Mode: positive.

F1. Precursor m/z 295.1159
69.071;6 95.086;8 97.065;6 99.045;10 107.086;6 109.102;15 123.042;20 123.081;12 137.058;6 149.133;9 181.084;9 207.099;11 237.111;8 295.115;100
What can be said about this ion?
Tentative composition C13H20NaO6+. (p = 0.76). Retention time: 521 s.
Annotated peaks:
- 295.115: precursor
- 237.111: C11H18NaO4+ (C2H2O2 lost)
- 207.099: C10H16NaO3+ (C3H4O3 lost)
- 181.084: C8H14NaO3+
- 149.133: C11H17+
- 137.058: C6H10NaO2+
- 123.042: C5H8NaO2+
- 109.102: C8H13+
- 107.086: C8H11+
- 99.045: C5H7O2+
- 97.065: C6H9O+
- 95.086: C7H11+
- 69.071: C5H9+

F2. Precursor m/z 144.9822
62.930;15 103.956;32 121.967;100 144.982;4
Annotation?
Reads as inorganic or metal-containing ion. (p = 0.80). Retention time: 524 s.

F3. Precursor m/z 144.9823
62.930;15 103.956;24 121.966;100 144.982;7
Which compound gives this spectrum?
Reads as inorganic or metal-containing ion. (p = 0.80). Retention time: 605 s.

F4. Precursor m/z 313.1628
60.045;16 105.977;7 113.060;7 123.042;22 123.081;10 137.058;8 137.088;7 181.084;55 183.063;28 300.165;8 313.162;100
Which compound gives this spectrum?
Fragments with one fitting formula: 113.060 C6H9O2+. Retention time: 551 s.

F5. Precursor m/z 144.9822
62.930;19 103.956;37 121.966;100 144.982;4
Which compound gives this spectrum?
Reads as inorganic or metal-containing ion. (p = 0.80). Retention time: 544 s.

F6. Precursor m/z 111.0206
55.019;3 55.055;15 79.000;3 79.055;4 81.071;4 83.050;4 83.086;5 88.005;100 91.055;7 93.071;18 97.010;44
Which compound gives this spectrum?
Unknown. Retention time: 509 s.

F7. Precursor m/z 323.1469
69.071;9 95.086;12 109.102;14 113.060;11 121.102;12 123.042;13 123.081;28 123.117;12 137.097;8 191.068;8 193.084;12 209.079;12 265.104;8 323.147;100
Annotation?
C15H24NaO6+; most likely C15H24O6 as [M+Na]+. No structure assigned. (p = 0.86). Retention time: 524 s.
Annotated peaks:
- 323.147: precursor
- 209.079: C9H14NaO4+
- 193.084: C9H14NaO3+
- 191.068: C9H12NaO3+
- 137.097: C9H13O+
- 123.117: C9H15+
- 123.042: C5H8NaO2+
- 121.102: C9H13+
- 113.060: C6H9O2+
- 109.102: C8H13+
- 95.086: C7H11+
- 69.071: C5H9+

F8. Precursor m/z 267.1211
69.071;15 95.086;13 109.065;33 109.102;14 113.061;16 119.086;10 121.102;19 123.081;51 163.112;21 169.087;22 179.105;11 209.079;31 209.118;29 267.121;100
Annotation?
C12H20NaO5+; most likely C12H20O5 as [M+Na]+. No structure assigned. (p = 0.80). Retention time: 508 s.
Annotated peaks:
- 267.121: precursor
- 209.118: C12H17O3+ (H3NaO2 lost)
- 209.079: C9H14NaO4+ (C3H6O lost)
- 179.105: C9H16NaO2+ (C3H4O3 lost)
- 169.087: C9H13O3+ (C3H7NaO2 lost)
- 163.112: C11H15O+
- 121.102: C9H13+
- 119.086: C9H11+
- 113.061: C6H9O2+
- 109.102: C8H13+
- 109.065: C7H9O+
- 95.086: C7H11+
- 69.071: C5H9+

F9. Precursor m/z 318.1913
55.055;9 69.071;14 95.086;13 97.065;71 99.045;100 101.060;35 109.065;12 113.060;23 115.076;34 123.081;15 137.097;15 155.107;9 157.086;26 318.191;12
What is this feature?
C15H28NO6+; most likely C15H24O6 as [M+NH4]+. No structure assigned. (p = 0.89). Retention time: 528 s.
Annotated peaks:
- 318.191: precursor
- 157.086: C8H13O3+
- 155.107: C9H15O2+
- 137.097: C9H13O+
- 115.076: C6H11O2+
- 113.060: C6H9O2+
- 109.065: C7H9O+
- 101.060: C5H9O2+
- 99.045: C5H7O2+
- 97.065: C6H9O+
- 95.086: C7H11+
- 69.071: C5H9+
- 55.055: C4H7+

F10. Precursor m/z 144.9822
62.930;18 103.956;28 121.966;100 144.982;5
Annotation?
Reads as inorganic or metal-containing ion. (p = 0.80). Retention time: 585 s.

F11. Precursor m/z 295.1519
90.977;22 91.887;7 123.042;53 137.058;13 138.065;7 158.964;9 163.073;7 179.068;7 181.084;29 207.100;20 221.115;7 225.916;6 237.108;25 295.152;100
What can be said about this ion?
Tentative composition C14H24NaO5+. (p = 0.58). Retention time: 705 s.
Annotated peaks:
- 295.152: precursor
- 221.115: C11H18NaO3+ (C3H6O2 lost)
- 207.100: C10H16NaO3+ (C4H8O2 lost)
- 181.084: C8H14NaO3+
- 179.068: C8H12NaO3+
- 163.073: C8H12NaO2+
- 137.058: C6H10NaO2+
- 123.042: C5H8NaO2+

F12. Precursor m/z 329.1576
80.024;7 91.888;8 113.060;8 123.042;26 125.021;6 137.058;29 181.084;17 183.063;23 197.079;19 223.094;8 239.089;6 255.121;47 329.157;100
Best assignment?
C14H26NaO7+; most likely C14H26O7 as [M+Na]+. No structure assigned. (p = 0.81). Retention time: 540 s.
Annotated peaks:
- 329.157: precursor
- 255.121: C11H20NaO5+ (C3H6O2 lost)
- 239.089: C10H16NaO5+ (C4H10O2 lost)
- 223.094: C10H16NaO4+
- 197.079: C8H14NaO4+
- 183.063: C7H12NaO4+
- 181.084: C8H14NaO3+
- 137.058: C6H10NaO2+
- 125.021: C4H6NaO3+
- 123.042: C5H8NaO2+
- 113.060: C6H9O2+

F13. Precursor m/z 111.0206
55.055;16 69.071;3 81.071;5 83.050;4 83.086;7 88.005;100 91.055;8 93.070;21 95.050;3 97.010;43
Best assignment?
No confident match or formula. Retention time: 534 s.

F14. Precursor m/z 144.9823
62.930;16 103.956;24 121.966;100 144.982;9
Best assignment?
Reads as inorganic or metal-containing ion. (p = 0.80). Retention time: 625 s.

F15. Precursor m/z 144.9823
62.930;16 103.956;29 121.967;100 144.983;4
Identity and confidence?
Reads as inorganic or metal-containing ion. (p = 0.80). Retention time: 666 s.

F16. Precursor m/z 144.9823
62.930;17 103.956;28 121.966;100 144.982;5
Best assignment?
Reads as inorganic or metal-containing ion. (p = 0.80). Retention time: 646 s.

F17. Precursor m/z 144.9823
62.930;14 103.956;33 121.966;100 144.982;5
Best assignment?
Reads as inorganic or metal-containing ion. (p = 0.80). Retention time: 565 s.

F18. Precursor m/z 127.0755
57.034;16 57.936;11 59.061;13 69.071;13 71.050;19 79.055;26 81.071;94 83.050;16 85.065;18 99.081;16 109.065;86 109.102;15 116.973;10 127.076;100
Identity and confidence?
C7H11O2+; most likely C7H10O2 as [M+H]+. No structure assigned. (p = 0.90). Retention time: 519 s.
Annotated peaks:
- 127.076: precursor
- 109.065: C7H9O+ (H2O lost)
- 99.081: C6H11O+ (CO lost)
- 85.065: C5H9O+ (C2H2O lost)
- 83.050: C5H7O+ (C2H4O lost)
- 81.071: C6H9+ (CH2O2 lost)
- 79.055: C6H7+ (CH4O2 lost)
- 71.050: C4H7O+ (C3H4O lost)
- 69.071: C5H9+ (C2H2O2 lost)
- 57.034: C3H5O+ (C4H6O lost)
Chance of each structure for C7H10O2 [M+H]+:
- 2-methylhex-2-enedial, CC(C=O)=CCCC=O 11%
- none of these 89%

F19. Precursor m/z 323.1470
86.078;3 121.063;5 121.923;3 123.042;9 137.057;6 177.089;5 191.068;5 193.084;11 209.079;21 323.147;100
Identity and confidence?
C15H24NaO6+; most likely C15H24O6 as [M+Na]+. No structure assigned. (p = 0.77). Retention time: 705 s.
Annotated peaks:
- 323.147: precursor
- 209.079: C9H14NaO4+
- 193.084: C9H14NaO3+
- 191.068: C9H12NaO3+
- 177.089: C9H14NaO2+
- 137.057: C6H10NaO2+
- 123.042: C5H8NaO2+
- 121.063: C6H10NaO+

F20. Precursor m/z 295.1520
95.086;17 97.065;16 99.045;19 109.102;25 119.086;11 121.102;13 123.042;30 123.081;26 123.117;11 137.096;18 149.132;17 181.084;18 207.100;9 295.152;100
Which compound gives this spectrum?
Tentative composition C14H24NaO5+. Another ion of the same compound would help confirm this. (p = 0.70). Retention time: 538 s.
Annotated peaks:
- 295.152: precursor
- 207.100: C10H16NaO3+ (C4H8O2 lost)
- 181.084: C8H14NaO3+
- 149.132: C11H17+
- 137.096: C9H13O+
- 123.117: C9H15+
- 123.042: C5H8NaO2+
- 121.102: C9H13+
- 119.086: C9H11+
- 109.102: C8H13+
- 99.045: C5H7O2+
- 97.065: C6H9O+
- 95.086: C7H11+

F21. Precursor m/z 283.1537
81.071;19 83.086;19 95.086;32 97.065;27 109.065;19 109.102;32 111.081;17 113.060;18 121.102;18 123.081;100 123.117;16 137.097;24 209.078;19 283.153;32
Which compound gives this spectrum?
C15H23O5+; most likely C15H22O5 as [M+H]+. No structure assigned. (p = 0.74). Retention time: 529 s.
Annotated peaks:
- 283.153: precursor
- 137.097: C9H13O+
- 123.117: C9H15+
- 121.102: C9H13+
- 113.060: C6H9O2+
- 111.081: C7H11O+
- 109.102: C8H13+
- 109.065: C7H9O+
- 97.065: C6H9O+
- 95.086: C7H11+
- 83.086: C6H11+
- 81.071: C6H9+
Chance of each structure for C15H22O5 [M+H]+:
- artemisinin, CC1CCC2C(C)C(=O)OC3OC4(C)CCC1C32OO4 34%
- CC(C=CC1(O)C2(C)COC1(C)CC(O)C2)=CC(=O)O 9%
- CC1CCC23OOC(C)(O2)C2OC3(C1)C(C)C(=O)C2C 5%
- none of these 52%

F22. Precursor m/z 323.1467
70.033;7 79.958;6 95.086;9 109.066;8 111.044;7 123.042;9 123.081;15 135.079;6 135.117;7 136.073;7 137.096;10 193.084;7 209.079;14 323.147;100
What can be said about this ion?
Tentative composition C15H24NaO6+. (p = 0.79). Retention time: 546 s.
Annotated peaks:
- 323.147: precursor
- 209.079: C9H14NaO4+
- 193.084: C9H14NaO3+
- 137.096: C9H13O+
- 135.117: C10H15+
- 123.042: C5H8NaO2+
- 111.044: C6H7O2+
- 109.066: C7H9O+
- 95.086: C7H11+

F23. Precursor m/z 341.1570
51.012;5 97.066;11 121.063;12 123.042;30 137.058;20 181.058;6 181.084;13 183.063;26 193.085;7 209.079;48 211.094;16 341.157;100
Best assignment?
C15H26NaO7+; most likely C15H26O7 as [M+Na]+. No structure assigned. (p = 0.73). Retention time: 709 s.
Annotated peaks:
- 341.157: precursor
- 211.094: C9H16NaO4+
- 209.079: C9H14NaO4+
- 193.085: C9H14NaO3+
- 183.063: C7H12NaO4+
- 181.084: C8H14NaO3+
- 137.058: C6H10NaO2+
- 123.042: C5H8NaO2+
- 121.063: C6H10NaO+
- 97.066: C6H9O+

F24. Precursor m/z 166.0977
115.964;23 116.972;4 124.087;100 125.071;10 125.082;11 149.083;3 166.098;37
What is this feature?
Tentative composition C8H12N3O+. Another ion of the same compound would help confirm this. (p = 0.82). Retention time: 708 s.
Annotated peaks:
- 166.098: precursor
- 125.071: C6H9N2O+ (C2H3N lost)
- 124.087: C6H10N3+ (C2H2O lost)

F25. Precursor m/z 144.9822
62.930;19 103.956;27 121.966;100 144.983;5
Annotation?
Reads as inorganic or metal-containing ion. (p = 0.80). Retention time: 686 s.

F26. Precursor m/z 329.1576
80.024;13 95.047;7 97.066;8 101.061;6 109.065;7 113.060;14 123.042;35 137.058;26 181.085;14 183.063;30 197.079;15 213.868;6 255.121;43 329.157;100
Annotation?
C14H26NaO7+; most likely C14H26O7 as [M+Na]+. No structure assigned. (p = 0.80). Retention time: 519 s.
Annotated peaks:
- 329.157: precursor
- 255.121: C11H20NaO5+ (C3H6O2 lost)
- 197.079: C8H14NaO4+
- 183.063: C7H12NaO4+
- 181.085: C8H14NaO3+
- 137.058: C6H10NaO2+
- 123.042: C5H8NaO2+
- 113.060: C6H9O2+
- 109.065: C7H9O+
- 101.061: C5H9O2+
- 97.066: C6H9O+
- 95.047: C4H8NaO+

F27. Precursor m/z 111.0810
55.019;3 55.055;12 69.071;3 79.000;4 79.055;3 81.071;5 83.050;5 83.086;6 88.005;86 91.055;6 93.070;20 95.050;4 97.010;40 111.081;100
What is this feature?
C7H11O+; most likely C7H10O as [M+H]+. No structure assigned. Retention time: 533 s.

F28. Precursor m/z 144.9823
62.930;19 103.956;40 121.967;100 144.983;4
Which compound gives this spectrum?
Reads as inorganic or metal-containing ion. (p = 0.80). Retention time: 709 s.

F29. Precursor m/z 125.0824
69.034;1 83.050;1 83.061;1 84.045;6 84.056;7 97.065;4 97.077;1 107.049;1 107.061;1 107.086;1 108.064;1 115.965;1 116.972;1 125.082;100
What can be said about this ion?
Ion formula C5H9N4+; adduct and structure open. A better scan would help confirm this. Retention time: 709 s.

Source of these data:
Instrument: Q Exactive
Preparation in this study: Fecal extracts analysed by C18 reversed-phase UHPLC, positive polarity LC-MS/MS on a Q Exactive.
Run type: standard
Method: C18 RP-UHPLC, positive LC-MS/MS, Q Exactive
Material: standard mix
Data set: SEED - Hyperbaric Follow-Up Nov 2020
Repository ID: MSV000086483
